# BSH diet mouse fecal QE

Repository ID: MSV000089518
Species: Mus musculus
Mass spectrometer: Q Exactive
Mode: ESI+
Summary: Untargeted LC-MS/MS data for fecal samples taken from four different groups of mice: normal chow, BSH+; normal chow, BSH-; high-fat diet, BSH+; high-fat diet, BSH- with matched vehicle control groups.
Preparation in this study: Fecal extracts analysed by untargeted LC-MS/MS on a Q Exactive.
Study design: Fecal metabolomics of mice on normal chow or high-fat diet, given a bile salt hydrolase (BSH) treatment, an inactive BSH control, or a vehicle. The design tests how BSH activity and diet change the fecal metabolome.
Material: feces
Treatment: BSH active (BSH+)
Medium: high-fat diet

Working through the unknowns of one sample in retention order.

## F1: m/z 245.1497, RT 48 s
{"mzs": [86.0602, 86.0966, 125.0713, 132.0657, 171.0766, 181.0972, 245.1505], "intensities": [96, 417, 60, 999, 62, 108, 173], "annotation": ["C4H8NO+ loss of C7H13NO3", "C5H12N+ loss of C6H9NO4", "C6H9N2O+ loss of C5H12O3", "C5H10NO3+ loss of C6H11NO", "C7H11N2O3+ loss of C4H10O", "C9H13N2O2+ loss of C2H8O2", "precursor"]}
Tentatively CC(C)CC(N)C(=O)N1CC(O)CC1C(=O)O or a related isomer (C11H20N2O4, [M+H]+). (p = 0.69).
Ranked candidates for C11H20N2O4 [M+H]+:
- 69% CC(C)CC(N)C(=O)N1CC(O)CC1C(=O)O
- 13% isoleucyl-hydroxyproline, CCC(C)C(N)C(=O)N1CC(O)CC1C(=O)O
- 18% not listed

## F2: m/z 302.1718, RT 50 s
{"mzs": [118.0865, 157.0975, 185.0924, 215.1395, 261.0775, 284.1601, 302.1714], "intensities": [53, 811, 476, 999, 164, 53, 275], "annotation": ["C5H12NO2+ loss of C8H12N2O3", "C7H13N2O2+ loss of C6H11NO3", "C8H13N2O3+ loss of C5H11NO2", "C10H19N2O3+ loss of C3H5NO2", "", "C13H22N3O4+ loss of H2O", "precursor"]}
Tentatively Ser-Pro-Val, CC(C)C(NC(=O)C1CCCN1C(=O)C(N)CO)C(=O)O or a related isomer (C13H23N3O5, [M+H]+). (p = 0.70).
Ranked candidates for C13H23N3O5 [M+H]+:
- 70% Ser-Pro-Val, CC(C)C(NC(=O)C1CCCN1C(=O)C(N)CO)C(=O)O
- 30% not listed

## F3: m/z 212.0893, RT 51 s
{"mzs": [137.0575, 152.0571, 166.0841, 189.0077, 194.0785, 200.0903, 207.0813, 212.0898], "intensities": [216, 39, 307, 69, 206, 41, 39, 999], "annotation": ["C6H10NaO2+ loss of C2H5NO2", "", "C7H13NNaO2+ loss of CH2O2", "", "C8H13NNaO3+ loss of H2O", "", "", "precursor"]}
C8H15NNaO4+; most likely C8H15NO4 as [M+Na]+. No structure assigned. (p = 0.86)

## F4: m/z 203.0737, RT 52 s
{"mzs": [81.0338, 85.0109, 85.0286, 86.0966, 87.0265, 89.0421, 97.0286, 99.0441, 101.0057, 109.0286, 113.0057, 115.0214, 127.0391, 132.1021, 143.0163, 161.0269, 203.0737], "intensities": [82, 62, 118, 54, 58, 211, 999, 54, 246, 47, 59, 114, 240, 51, 189, 156, 81], "annotation": ["C5H5O+ loss of C4H10O2S", "C4H5S+ loss of C5H10O3", "C4H5O2+ loss of C5H10OS", "", "C4H7S+ loss of C5H8O3", "C4H9S+ loss of C5H6O3", "C5H5O2+ loss of C4H10OS", "C5H7O2+ loss of C4H8OS", "C4H5OS+ loss of C5H10O2", "C6H5O2+ loss of C3H10OS", "C5H5OS+ loss of C4H10O2", "C5H7OS+ loss of C4H8O2", "C6H7O3+ loss of C3H8S", "", "C6H7O2S+ loss of C3H8O", "C6H9O3S+ loss of C3H6", "precursor"]}
Tentative composition C9H15O3S+. (p = 0.87).
Ranked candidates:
- 13% IPTG, CC(C)SC1OC(CO)C(O)C(O)C1O as [M+H-2H2O]+
- 7% CC(C)SC1C2OCC(O2)C(O)C1O as [M+H-H2O]+
- 6% CC(C)SC1OC(C(O)CO)C(O)C1O as [M+H-2H2O]+
- 5% 6-(hydroxymethyl)-5-propan-2-ylsulfanyloxane-2,3,4-triol, CC(C)SC1C(CO)OC(O)C(O)C1O as [M+H-2H2O]+
- 69% not listed

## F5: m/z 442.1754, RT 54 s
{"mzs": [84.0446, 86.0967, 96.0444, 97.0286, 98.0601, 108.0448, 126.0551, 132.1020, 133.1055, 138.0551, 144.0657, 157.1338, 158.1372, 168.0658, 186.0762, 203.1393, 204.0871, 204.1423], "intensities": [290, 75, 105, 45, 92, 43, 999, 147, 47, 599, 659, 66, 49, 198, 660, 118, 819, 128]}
By mass alone: 168.0658 C8H10NO3+, 157.1338 C8H17N2O+, 144.0657 C6H10NO3+, 138.0551 C7H8NO2+, 132.1020 C6H14NO2+, 126.0551 C6H8NO2+, 98.0601 C5H8NO+, 96.0444 C5H6NO+, 86.0967 C5H12N+, 84.0446 C4H6NO+. Formula candidates: C17H32NO10S+ (score 0.27, explains 91%).

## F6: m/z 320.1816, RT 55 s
{"mzs": [86.0966, 87.0555, 120.0658, 173.1287, 174.0391, 188.0545, 201.1235, 215.1391, 302.1713], "intensities": [232, 90, 60, 999, 55, 63, 171, 46, 92], "annotation": ["C5H12N+", "C3H7N2O+", "C4H10NO3+", "C8H17N2O2+ loss of C5H9NO4", "C6H8NO5+ loss of C7H18N2O", "", "C9H17N2O3+ loss of C4H9NO3", "C10H19N2O3+ loss of C3H7NO3", "C13H24N3O5+ loss of H2O"]}
C13H26N3O6+; most likely C13H25N3O6 as [M+H]+. No structure assigned. (p = 0.97).
Ranked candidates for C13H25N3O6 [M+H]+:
- 30% Ser-Ile-Thr, CCC(C)C(NC(=O)C(N)CO)C(=O)NC(C(=O)O)C(C)O
- 7% Ser-Leu-Thr, CC(C)CC(NC(=O)C(N)CO)C(=O)NC(C(=O)O)C(C)O
- 63% not listed

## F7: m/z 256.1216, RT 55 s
{"mzs": [77.0059, 85.0286, 89.0421, 91.0391, 97.0286, 99.0442, 101.0057, 109.0286, 111.0442, 115.0392, 119.0527, 127.0391, 131.0527, 143.0163, 143.0527, 145.0497, 161.0269, 163.0603, 185.0633, 203.0739, 221.0846], "intensities": [73, 999, 368, 679, 617, 123, 40, 45, 41, 60, 111, 620, 70, 83, 58, 546, 159, 217, 40, 389, 674], "annotation": ["C2H5OS+ loss of C7H17NO4", "C4H5O2+ loss of C5H17NO3S", "C4H9S+ loss of C5H13NO5", "C3H7O3+ loss of C6H15NO2S", "C5H5O2+ loss of C4H17NO3S", "C5H7O2+ loss of C4H15NO3S", "C4H5OS+ loss of C5H17NO4", "C6H5O2+ loss of C3H17NO3S", "C6H7O2+ loss of C3H15NO3S", "C5H7O3+ loss of C4H15NO2S", "C5H11OS+ loss of C4H11NO4", "C6H7O3+ loss of C3H15NO2S", "C6H11OS+ loss of C3H11NO4", "C6H7O2S+ loss of C3H15NO3", "C7H11OS+ loss of C2H11NO4", "C6H9O4+ loss of C3H13NOS", "C6H9O3S+ loss of C3H13NO2", "C6H11O5+ loss of C3H11NS", "C9H13O2S+ loss of H9NO3", "C9H15O3S+ loss of 2 H2O + NH3", "C9H17O4S+ loss of H2O + NH3"]}
[M+NH4]+ of C9H18O5S; best candidate, uncertain: IPTG, CC(C)SC1OC(CO)C(O)C(O)C1O. (p = 0.59).
Ranked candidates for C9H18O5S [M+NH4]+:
- 59% IPTG, CC(C)SC1OC(CO)C(O)C(O)C1O
- 11% 2-(hydroxymethyl)-6-propylsulfanyloxane-3,4,5-triol, CCCSC1OC(CO)C(O)C(O)C1O
- 4% CC(C)SC1OC(C(O)CO)C(O)C1O
- 3% CCCSC1OC(C(O)CO)C(O)C1O
- 23% not listed

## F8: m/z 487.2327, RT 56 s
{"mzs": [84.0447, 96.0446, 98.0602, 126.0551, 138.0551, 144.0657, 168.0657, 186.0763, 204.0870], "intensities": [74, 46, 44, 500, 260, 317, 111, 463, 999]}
By mass alone: 168.0657 C8H10NO3+, 144.0657 C6H10NO3+, 138.0551 C7H8NO2+, 126.0551 C6H8NO2+, 84.0447 C4H6NO+. Formula candidates: C26H32N4NaO4+ (score 0.08, explains 100%).

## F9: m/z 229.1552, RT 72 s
{"mzs": [86.0603, 86.0966, 114.0553, 116.0707, 132.1020, 183.1495, 184.0972, 212.0921, 229.1552], "intensities": [12, 30, 16, 26, 22, 114, 91, 219, 999], "annotation": ["C4H8NO+ loss of C7H13NO2", "C5H12N+ loss of C6H9NO3", "C5H8NO2+ loss of C6H13NO", "C5H10NO2+ loss of C6H11NO", "C6H14NO2+ loss of C5H7NO", "C10H19N2O+ loss of CH2O2", "C9H14NO3+ loss of C2H7N", "", "precursor"]}
C11H21N2O3+; most likely C11H20N2O3 as [M+H]+. No structure assigned. Class: Carboxylic acids and derivatives. (p = 0.83)

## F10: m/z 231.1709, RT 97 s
{"mzs": [86.0967, 130.0499, 132.1021, 185.1651, 231.1707], "intensities": [999, 44, 157, 97, 178], "annotation": ["C5H12N+ loss of C6H11NO3", "C5H8NO3+ loss of C6H15N", "C6H14NO2+ loss of C5H9NO", "C10H21N2O+ loss of CH2O2", "precursor"]}
Tentatively H-Ile-Val-OH, CCC(C)C(N)C(=O)NC(C(=O)O)C(C)C or a related isomer (C11H22N2O3, [M+H]+). (p = 0.50).
Ranked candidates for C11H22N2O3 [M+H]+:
- 50% H-Ile-Val-OH, CCC(C)C(N)C(=O)NC(C(=O)O)C(C)C
- 6% Leucylvaline, CC(C)CC(N)C(=O)NC(C(=O)O)C(C)C
- 44% not listed

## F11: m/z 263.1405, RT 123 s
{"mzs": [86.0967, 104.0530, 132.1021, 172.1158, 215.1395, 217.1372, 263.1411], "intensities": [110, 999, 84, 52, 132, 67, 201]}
Tentative composition C14H19N2O3+. A better scan would help confirm this. Much of the strong signal is not assigned to this ion.

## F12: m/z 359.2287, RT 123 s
{"mzs": [83.0606, 84.0446, 86.0967, 101.0711, 118.0864, 120.0809, 129.0661, 129.1025, 130.0865, 132.1021, 138.0913, 147.1132, 155.1180, 169.1338, 171.1126, 182.1290, 183.1131, 185.1652, 196.1447, 197.1286, 200.1396, 210.1241, 214.1553, 224.1398, 225.1243, 228.1347, 242.1504, 341.2187], "intensities": [257, 240, 999, 93, 806, 111, 334, 110, 91, 482, 68, 140, 81, 102, 73, 597, 486, 93, 944, 667, 215, 220, 375, 299, 67, 114, 155, 644], "annotation": ["C4H7N2+", "C4H6NO+", "C5H12N+", "C4H9N2O+", "C5H12NO2+", "C8H10N+", "C5H9N2O2+", "C6H13N2O+", "C6H12NO2+", "C6H14NO2+", "C8H12NO+", "C6H15N2O2+", "C8H15N2O+", "C9H17N2O+ loss of C7H14N2O4", "C8H15N2O2+ loss of C8H16N2O3", "C9H16N3O+ loss of C7H15NO4", "C9H15N2O2+ loss of C7H16N2O3", "C10H21N2O+ loss of C6H10N2O4", "C10H18N3O+ loss of C6H13NO4", "C10H17N2O2+ loss of C6H14N2O3", "C9H18N3O2+ loss of C7H13NO3", "C10H16N3O2+ loss of C6H15NO3", "C10H20N3O2+ loss of C6H11NO3", "C11H18N3O2+ loss of C5H13NO3", "C11H17N2O3+ loss of C5H14N2O2", "C10H18N3O3+ loss of C6H13NO2", "C11H20N3O3+ loss of C5H11NO2", "C16H29N4O4+ loss of H2O"]}
Tentatively Gln-Val-Leu, CC(C)CC(NC(=O)C(NC(=O)C(N)CCC(N)=O)C(C)C)C(=O)O or a related isomer (C16H30N4O5, [M+H]+). (p = 0.51).
Ranked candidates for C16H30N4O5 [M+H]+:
- 33% Gln-Val-Leu, CC(C)CC(NC(=O)C(NC(=O)C(N)CCC(N)=O)C(C)C)C(=O)O
- 12% Gln-Val-Ile, CCC(C)C(NC(=O)C(NC(=O)C(N)CCC(N)=O)C(C)C)C(=O)O
- 55% not listed

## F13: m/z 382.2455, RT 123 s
{"mzs": [86.0966, 110.0714, 136.0759, 138.0664, 166.0613, 178.1341, 192.1021, 206.1292, 223.1557, 237.1237, 245.1865, 251.1506, 269.1611, 346.2244, 382.2453], "intensities": [121, 999, 77, 76, 46, 197, 57, 52, 579, 48, 60, 729, 88, 60, 248], "annotation": ["C5H12N+", "C5H8N3+", "C8H10NO+", "C6H8N3O+", "C7H8N3O2+", "C10H16N3+", "C11H14NO2+ loss of C7H18N4O2", "C11H16N3O+ loss of C7H16N2O3", "C11H19N4O+ loss of C7H13NO3", "C12H17N2O3+ loss of C6H15N3O", "C12H25N2O3+ loss of C6H7N3O", "C12H19N4O2+ loss of C6H13NO2", "C12H21N4O3+ loss of C6H11NO", "C18H28N5O2+ loss of 2 H2O", "precursor"]}
Tentatively CCC(C)C(N)C(=O)NC(Cc1cnc[nH]1)C(=O)NC(CC(C)C)C(=O)O or a related isomer (C18H31N5O4, [M+H]+). Class: Polypeptides. (p = 0.52).
Ranked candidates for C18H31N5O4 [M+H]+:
- 15% CC(C)CC(N)C(=O)NC(Cc1cnc[nH]1)C(=O)NC(CC(C)C)C(=O)O
- 9% CCC(C)C(NC(=O)C(Cc1cnc[nH]1)NC(=O)C(N)CC(C)C)C(=O)O
- 5% CCC(C)C(N)C(=O)NC(Cc1cnc[nH]1)C(=O)NC(CC(C)C)C(=O)O
- 4% CCC(C)C(N)C(=O)NC(Cc1cnc[nH]1)C(=O)NC(C(=O)O)C(C)CC
- 67% not listed

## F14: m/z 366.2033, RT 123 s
{"mzs": [84.0811, 86.0967, 87.0555, 88.0395, 110.0715, 113.0710, 120.0810, 124.0396, 127.0505, 129.1024, 130.0865, 136.0759, 141.0660, 147.1131, 158.0927, 201.1237, 219.1499, 226.1555, 233.1653, 235.1199, 236.0671, 237.1360, 244.1660, 249.1595, 314.1848, 324.0836, 331.8436, 355.1790], "intensities": [228, 674, 200, 135, 648, 95, 999, 92, 62, 149, 80, 166, 121, 110, 171, 90, 206, 86, 112, 108, 64, 97, 278, 92, 91, 65, 65, 104], "annotation": ["C5H10N+", "C5H12N+", "C3H7N2O+", "C3H6NO2+", "C5H8N3+", "C5H9N2O+", "C8H10N+", "C6H6NO2+", "C5H7N2O2+", "C6H13N2O+", "C6H12NO2+", "C8H10NO+", "C6H9N2O2+", "C6H15N2O2+", "C6H12N3O2+", "C9H17N2O3+ loss of C9H11NO2", "C13H19N2O+ loss of C5H9NO4", "C11H20N3O2+ loss of C7H8O3", "C14H21N2O+ loss of C4H7NO4", "C13H17NO3+•", "C10H10N3O4+ loss of C8H18O", "", "C11H22N3O3+ loss of C7H6O2", "C14H21N2O2+ loss of C4H7NO3", "", "", "", ""]}
C18H28N3O5+; most likely C18H27N3O5 as [M+H]+. No structure assigned. A better scan would help confirm this. (p = 0.88)

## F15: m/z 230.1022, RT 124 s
{"mzs": [76.0398, 81.0702, 84.0446, 84.0527, 86.0967, 87.0442, 109.0650, 115.0390, 116.0708, 117.0747, 124.0760, 127.0755, 137.0601, 138.0913, 142.0866, 155.0705, 165.0888, 166.0865, 171.0916, 173.0816, 184.0970, 196.0612, 212.0717, 212.0921, 212.1290, 213.0883, 230.1011], "intensities": [70, 161, 46, 46, 103, 78, 241, 66, 166, 59, 108, 82, 404, 85, 142, 128, 46, 104, 50, 59, 865, 54, 52, 999, 94, 51, 468], "annotation": ["C2H6NO2+ loss of C8H10O3", "C6H9+ loss of C4H7NO5", "C4H6NO+ loss of C6H10O4", "", "C5H12N+ loss of C5H4O5", "C4H7O2+ loss of C6H9NO3", "C7H9O+ loss of C3H7NO4", "C5H7O3+ loss of C5H9NO2", "C5H10NO2+ loss of C5H6O3", "", "C7H10NO+ loss of C3H6O4", "C7H11O2+ loss of C3H5NO3", "C8H9O2+ loss of C2H7NO3", "C8H12NO+ loss of C2H4O4", "C7H12NO2+ loss of C3H4O3", "C8H11O3+ loss of C2H5NO2", "", "C9H12NO2+ loss of CH2O2 + H2O", "", "C8H13O4+ loss of C2H3NO", "C9H14NO3+ loss of CH2O2", "C9H10NO4+ loss of CH6O", "", "C10H14NO4+ loss of H2O", "", "", "precursor"]}
Tentatively the lipid FA 8:2;O2 amide of glycine (C10H15NO5, [M+H]+). (p = 0.52)
